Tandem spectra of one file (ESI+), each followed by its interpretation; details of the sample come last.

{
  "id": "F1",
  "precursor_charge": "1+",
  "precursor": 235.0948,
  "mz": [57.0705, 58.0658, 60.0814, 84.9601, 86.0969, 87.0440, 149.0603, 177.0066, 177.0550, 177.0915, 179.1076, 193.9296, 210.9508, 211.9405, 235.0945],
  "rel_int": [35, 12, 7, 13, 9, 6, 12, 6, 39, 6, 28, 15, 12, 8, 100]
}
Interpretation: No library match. Formula: undetermined. Low-mass fragments fit 87.0440 C4H7O2+, 86.0969 C5H12N+, 60.0814 C3H10N+, 58.0658 C3H8N+, 57.0705 C4H9+. Often a marker: 86.0969 (leucine or isoleucine immonium); isomers are possible. It comes off at 1.6 min.

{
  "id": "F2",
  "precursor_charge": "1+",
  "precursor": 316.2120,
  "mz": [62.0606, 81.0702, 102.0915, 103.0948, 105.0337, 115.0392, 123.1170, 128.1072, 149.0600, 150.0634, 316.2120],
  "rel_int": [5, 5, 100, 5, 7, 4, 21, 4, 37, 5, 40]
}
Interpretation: Assigned ions: 149.0600 C9H9O2+, 123.1170 C9H15+, 105.0337 C7H5O+, 102.0915 C5H12NO+. Likely formula C16H29NO5 ([M+H]+, ion C16H30NO5+). It comes off at 1.6 min.
Chance of each structure for C16H29NO5 [M+H]+: COC(=O)CCC(=O)OCCN1C(C)(C)CC(O)CC1(C)C 21% | COC(=O)CCC(=O)OC1CC(C)(C)N(CCO)C(C)(C)C1 (in silico) 6% | none of these 73%

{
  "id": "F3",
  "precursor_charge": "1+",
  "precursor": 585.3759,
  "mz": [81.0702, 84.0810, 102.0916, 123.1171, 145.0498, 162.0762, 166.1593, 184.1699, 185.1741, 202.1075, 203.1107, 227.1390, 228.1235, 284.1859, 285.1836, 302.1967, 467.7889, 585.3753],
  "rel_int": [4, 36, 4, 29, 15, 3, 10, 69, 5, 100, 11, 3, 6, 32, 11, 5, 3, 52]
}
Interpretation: Likely formula C30H52N2O9 ([M+H]+, ion C30H53N2O9+). This scan alone may not settle the call. It comes off at 1.6 min.
Chance of each structure for C30H52N2O9 [M+H]+: CC1(C)CC(O)CC(C)(C)N1CCOC(=O)CCC(=O)OC1CC(C)(C)N(CCOC(=O)CCC(=O)O)C(C)(C)C1 (in silico) 12% | none of these 88%

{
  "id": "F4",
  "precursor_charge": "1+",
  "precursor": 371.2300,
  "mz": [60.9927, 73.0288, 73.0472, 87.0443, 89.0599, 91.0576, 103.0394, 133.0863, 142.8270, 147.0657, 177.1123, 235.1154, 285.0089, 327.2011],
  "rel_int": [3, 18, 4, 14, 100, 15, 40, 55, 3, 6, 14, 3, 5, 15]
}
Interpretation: Peaks explained: 133.0863 C6H13O3+, 103.0394 C4H7O3+, 89.0599 C4H9O2+. Tentatively Octaethylene glycol, OCCOCCOCCOCCOCCOCCOCCOCCO (C16H34O9, [M+H]+). It comes off at 1.7 min.
Chance of each structure for C16H34O9 [M+H]+: Octaethylene glycol, OCCOCCOCCOCCOCCOCCOCCOCCO 63% | none of these 37%

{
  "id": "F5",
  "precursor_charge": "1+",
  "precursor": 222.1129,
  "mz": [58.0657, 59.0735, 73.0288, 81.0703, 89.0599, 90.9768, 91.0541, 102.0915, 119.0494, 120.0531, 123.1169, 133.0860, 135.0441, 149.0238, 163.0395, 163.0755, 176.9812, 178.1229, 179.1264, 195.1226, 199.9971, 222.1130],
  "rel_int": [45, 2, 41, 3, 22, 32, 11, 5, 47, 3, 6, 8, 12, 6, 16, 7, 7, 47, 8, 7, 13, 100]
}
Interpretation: Ion formula probably C12H16NO3+. It comes off at 1.7 min.

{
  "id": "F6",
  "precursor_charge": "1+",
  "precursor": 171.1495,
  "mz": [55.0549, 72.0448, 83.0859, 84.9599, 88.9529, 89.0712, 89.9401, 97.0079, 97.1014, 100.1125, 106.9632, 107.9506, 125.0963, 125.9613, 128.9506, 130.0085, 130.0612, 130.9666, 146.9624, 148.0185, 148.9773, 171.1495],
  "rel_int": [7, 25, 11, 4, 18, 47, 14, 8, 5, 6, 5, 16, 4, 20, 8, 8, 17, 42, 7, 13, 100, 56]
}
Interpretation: Main product ions: 89.0712 C3H9N2O+, 83.0859 C6H11+, 72.0448 C3H6NO+, 55.0549 C4H7+. Ion formula probably C9H19N2O+. Much of the strong signal is not assigned to this ion. It comes off at 1.7 min.

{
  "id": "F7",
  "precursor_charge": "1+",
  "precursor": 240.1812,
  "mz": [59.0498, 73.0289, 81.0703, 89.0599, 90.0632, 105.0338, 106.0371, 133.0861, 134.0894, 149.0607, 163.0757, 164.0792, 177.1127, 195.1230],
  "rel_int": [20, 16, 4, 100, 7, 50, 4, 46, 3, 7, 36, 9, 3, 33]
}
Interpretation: Ion formula probably C10H26NO5+. Likely class: Organooxygen compounds. It comes off at 1.7 min.
Chance of each structure for C10H22O5 [M+NH4]+: 3,6,9,12-Tetraoxatetradecan-1-ol, CCOCCOCCOCCOCCO 26% | Tetraglyme, COCCOCCOCCOCCOC 5% | none of these 69%

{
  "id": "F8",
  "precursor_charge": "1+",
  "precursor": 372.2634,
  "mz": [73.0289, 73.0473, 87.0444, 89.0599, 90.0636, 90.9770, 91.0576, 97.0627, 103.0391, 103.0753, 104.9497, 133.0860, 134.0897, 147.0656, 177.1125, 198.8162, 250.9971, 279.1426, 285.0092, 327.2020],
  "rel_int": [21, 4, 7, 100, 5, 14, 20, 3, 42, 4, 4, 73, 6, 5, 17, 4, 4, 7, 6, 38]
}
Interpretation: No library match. Formula: undetermined. Low-mass fragments fit 103.0391 C4H7O3+, 89.0599 C4H9O2+, 87.0444 C4H7O2+, 73.0289 C3H5O2+. Often a marker: 89.0599 (polyethylene glycol unit); isomers are possible. It comes off at 1.7 min.

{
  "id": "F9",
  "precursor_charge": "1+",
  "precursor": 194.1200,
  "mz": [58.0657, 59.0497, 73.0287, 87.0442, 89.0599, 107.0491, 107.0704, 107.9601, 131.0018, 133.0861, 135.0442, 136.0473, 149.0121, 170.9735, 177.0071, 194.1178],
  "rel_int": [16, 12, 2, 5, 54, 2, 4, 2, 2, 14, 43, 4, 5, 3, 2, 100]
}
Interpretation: Fragments: 135.0442 C8H7O2+, 59.0497 C3H7O+, 58.0657 C3H8N+. Likely formula C11H15NO2 ([M+H]+, ion C11H16NO2+). It comes off at 1.7 min.

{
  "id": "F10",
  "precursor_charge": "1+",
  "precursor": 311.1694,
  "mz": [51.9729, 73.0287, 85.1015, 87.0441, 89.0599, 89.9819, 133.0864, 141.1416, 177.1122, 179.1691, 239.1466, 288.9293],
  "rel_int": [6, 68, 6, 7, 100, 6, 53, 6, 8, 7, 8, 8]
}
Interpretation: Fragments: 177.1122 C8H17O4+, 133.0864 C6H13O3+, 89.0599 C4H9O2+, 87.0441 C4H7O2+, 85.1015 C6H13+, 73.0287 C3H5O2+. [M+H]+ of C13H26O8; a weak lead is O=COCCOCCOCCOCCOCCOCCO or something close to it. It comes off at 1.7 min.
Chance of each structure for C13H26O8 [M+H]+: O=COCCOCCOCCOCCOCCOCCO 41% | O=C(O)CCOCCOCCOCCOCCOCCO 3% | none of these 56%

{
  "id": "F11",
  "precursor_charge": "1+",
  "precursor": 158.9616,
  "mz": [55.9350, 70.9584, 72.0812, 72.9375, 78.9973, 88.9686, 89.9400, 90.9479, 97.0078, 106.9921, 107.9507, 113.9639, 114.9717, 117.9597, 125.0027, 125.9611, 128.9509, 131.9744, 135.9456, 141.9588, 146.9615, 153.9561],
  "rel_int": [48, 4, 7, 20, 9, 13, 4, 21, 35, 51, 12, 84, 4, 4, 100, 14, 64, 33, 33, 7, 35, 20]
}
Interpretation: Likely inorganic or metal-containing ion. It comes off at 1.7 min.

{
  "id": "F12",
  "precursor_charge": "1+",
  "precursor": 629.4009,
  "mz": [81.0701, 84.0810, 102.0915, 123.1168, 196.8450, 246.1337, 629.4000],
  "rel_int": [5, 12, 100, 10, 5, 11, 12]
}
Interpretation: Fragment formulas: 102.0915 C5H12NO+, 84.0810 C5H10N+. Ion formula probably C32H57N2O10+. It comes off at 1.8 min.
Chance of each structure for C32H56N2O10 [M+H]+: CC1(C)CC(OC(=O)CCC(=O)OCCOC(=O)CCC(=O)OC2CC(C)(C)N(CCO)C(C)(C)C2)CC(C)(C)N1CCO (in silico) 14% | none of these 86%

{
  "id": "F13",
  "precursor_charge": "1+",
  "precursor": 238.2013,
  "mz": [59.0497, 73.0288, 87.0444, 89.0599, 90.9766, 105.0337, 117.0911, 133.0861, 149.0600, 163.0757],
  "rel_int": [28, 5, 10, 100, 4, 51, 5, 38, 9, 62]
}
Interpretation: Ion formula probably C11H28NO4+. The call may need more than this one scan. It comes off at 1.8 min.

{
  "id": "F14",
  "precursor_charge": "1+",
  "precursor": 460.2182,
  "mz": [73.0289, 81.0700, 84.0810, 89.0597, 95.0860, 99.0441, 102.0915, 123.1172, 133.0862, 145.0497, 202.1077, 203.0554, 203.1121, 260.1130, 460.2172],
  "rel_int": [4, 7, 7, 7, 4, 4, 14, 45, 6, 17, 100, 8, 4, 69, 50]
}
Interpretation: Assigned ions: 260.1130 C11H18NO6+, 202.1077 C9H16NO4+, 123.1172 C9H15+. Ion formula probably C21H34NO10+. It comes off at 1.8 min.
Chance of each structure for C21H33NO10 [M+H]+: CC1(C)CC(OC(=O)CCC(=O)O)CC(C)(C)N1CCOC(=O)CCC(=O)OCC(=O)O (in silico) 11% | none of these 89%

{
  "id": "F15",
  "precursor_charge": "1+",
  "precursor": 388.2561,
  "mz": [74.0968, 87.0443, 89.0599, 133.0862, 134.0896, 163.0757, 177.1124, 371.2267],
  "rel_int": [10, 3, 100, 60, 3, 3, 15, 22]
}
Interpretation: Main product ions: 371.2267 C16H35O9+, 177.1124 C8H17O4+, 133.0862 C6H13O3+, 89.0599 C4H9O2+. Likely Octaethylene glycol, OCCOCCOCCOCCOCCOCCOCCOCCO (C16H34O9, [M+NH4]+). Likely class: Organooxygen compounds. It comes off at 1.8 min.
Chance of each structure for C16H34O9 [M+NH4]+: Octaethylene glycol, OCCOCCOCCOCCOCCOCCOCCOCCO 89% | none of these 11%

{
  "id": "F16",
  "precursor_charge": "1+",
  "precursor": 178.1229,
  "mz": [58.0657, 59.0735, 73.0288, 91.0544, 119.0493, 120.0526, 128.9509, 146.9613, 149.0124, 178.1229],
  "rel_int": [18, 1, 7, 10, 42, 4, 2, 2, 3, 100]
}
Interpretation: Main product ions: 119.0493 C8H7O+, 91.0544 C7H7+, 58.0657 C3H8N+. Likely formula C11H16NO ([M]+, ion C11H16NO+). It comes off at 1.8 min.
Chance of each structure for C11H16NO [M]+: trimethyl(phenacyl)azanium, C[N+](C)(C)CC(=O)c1ccccc1 52% | none of these 48%

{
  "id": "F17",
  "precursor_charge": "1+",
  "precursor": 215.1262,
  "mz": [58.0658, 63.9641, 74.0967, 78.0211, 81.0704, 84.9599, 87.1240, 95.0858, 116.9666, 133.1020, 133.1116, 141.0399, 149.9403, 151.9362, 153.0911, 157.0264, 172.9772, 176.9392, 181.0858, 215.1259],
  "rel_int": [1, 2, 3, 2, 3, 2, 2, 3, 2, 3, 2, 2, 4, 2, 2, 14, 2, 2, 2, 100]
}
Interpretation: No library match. Formula: undetermined. Low-mass fragments fit 95.0858 C7H11+, 74.0967 C4H12N+, 58.0658 C3H8N+. It comes off at 1.8 min.

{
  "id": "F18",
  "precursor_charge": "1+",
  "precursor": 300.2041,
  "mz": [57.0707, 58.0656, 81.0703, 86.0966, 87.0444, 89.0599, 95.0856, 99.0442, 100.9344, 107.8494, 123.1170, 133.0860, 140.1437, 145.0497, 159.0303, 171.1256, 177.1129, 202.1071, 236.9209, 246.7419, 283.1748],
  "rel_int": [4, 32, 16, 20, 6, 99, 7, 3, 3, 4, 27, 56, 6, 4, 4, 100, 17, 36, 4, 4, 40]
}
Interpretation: Ion formula probably C12H30NO7+. This scan alone may not settle the call. It comes off at 1.8 min.

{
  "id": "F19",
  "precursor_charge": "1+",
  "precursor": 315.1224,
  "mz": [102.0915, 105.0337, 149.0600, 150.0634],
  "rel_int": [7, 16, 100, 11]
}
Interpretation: Fragment formulas: 149.0600 C9H9O2+, 105.0337 C7H5O+. Likely Diethylene glycol dibenzoate, O=C(OCCOCCOC(=O)c1ccccc1)c1ccccc1 (C18H18O5, [M+H]+). It comes off at 1.8 min.
Chance of each structure for C18H18O5 [M+H]+: Diethylene glycol dibenzoate, O=C(OCCOCCOC(=O)c1ccccc1)c1ccccc1 84% | none of these 16%

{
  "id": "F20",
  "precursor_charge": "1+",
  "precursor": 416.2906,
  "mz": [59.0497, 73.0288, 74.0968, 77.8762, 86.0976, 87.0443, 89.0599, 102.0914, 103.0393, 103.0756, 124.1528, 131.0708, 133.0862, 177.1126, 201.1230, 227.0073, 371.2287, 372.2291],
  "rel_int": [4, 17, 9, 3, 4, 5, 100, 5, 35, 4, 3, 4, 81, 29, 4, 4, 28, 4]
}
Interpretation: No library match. Formula: undetermined. Low-mass fragments fit 103.0393 C4H7O3+, 89.0599 C4H9O2+, 87.0443 C4H7O2+, 74.0968 C4H12N+, 73.0288 C3H5O2+. Often a marker: 89.0599 (polyethylene glycol unit); isomers are possible. It comes off at 1.8 min.

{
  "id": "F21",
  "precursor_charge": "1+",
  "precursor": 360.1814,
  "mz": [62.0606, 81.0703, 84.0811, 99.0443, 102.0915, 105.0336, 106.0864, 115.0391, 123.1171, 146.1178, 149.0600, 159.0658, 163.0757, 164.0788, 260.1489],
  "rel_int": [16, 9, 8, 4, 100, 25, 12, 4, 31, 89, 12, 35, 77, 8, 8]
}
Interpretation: Fragments: 163.0757 C10H11O2+, 159.0658 C7H11O4+. Ion formula probably C20H26NO5+. It comes off at 1.8 min.

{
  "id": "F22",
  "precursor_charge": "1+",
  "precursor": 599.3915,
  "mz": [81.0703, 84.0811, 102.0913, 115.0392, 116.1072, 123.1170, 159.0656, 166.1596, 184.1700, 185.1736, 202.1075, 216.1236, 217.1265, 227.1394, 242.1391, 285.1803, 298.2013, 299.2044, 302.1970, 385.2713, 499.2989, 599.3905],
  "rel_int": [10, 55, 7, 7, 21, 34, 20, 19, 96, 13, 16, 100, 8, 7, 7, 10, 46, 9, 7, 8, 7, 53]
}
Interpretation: Fragment formulas: 298.2013 C16H28NO4+, 216.1236 C10H18NO4+, 184.1700 C11H22NO+, 84.0811 C5H10N+. Ion formula probably C31H55N2O9+. It comes off at 1.8 min.

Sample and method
MS platform: Q Exactive
Method: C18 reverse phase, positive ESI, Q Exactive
Run type: blank
